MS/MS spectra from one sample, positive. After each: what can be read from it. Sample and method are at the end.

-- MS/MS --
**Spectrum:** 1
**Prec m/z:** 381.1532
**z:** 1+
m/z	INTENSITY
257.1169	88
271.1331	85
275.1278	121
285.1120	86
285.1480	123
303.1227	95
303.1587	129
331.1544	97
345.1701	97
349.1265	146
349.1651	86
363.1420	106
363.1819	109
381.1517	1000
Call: Reads as metal adduct ion. RT 6.7 min.

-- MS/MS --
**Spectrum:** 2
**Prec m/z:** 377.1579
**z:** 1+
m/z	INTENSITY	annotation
135.0802	42	C9H11O+
147.0806	32	C10H11O+
225.1281	32	C16H17O+ loss of C4H8O6
257.1177	32	C16H17O3+ loss of C4H8O4
271.1331	46	C17H19O3+ loss of C3H6O4
285.1120	43	C17H17O4+ loss of C3H8O3
285.1493	47	C18H21O3+ loss of C2H4O4
299.1281	65	C18H19O4+ loss of C2H6O3
313.1443	32	C19H21O4+ loss of CH2O2 + H2O
331.1541	76	C19H23O5+ loss of CH2O2
345.1316	56
359.1478	124	C20H23O6+ loss of H2O
359.1861	59
377.1576	1000	C20H25O7+ (precursor)
Call: Ion formula probably C20H25O7+. This scan alone may not settle the call. RT 6.7 min.

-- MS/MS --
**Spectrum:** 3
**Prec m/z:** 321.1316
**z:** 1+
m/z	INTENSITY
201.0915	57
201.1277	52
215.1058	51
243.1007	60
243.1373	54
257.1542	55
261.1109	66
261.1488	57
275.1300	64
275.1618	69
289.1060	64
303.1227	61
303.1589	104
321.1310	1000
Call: Neutral losses: CH4O to 289.1060, C2H4O2 to 261.1109. RT 6.7 min.

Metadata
Source given for the study: environmental samples
Mass spectrometer: Q Exactive
This injection: material: dissolved organic matter from seawater (PPL extract); extract: solid phase extraction (PPL), methanol; method: C18 reverse phase, Q Exactive, positive ESI
Data set: Lab ETNP 2017 and 2018
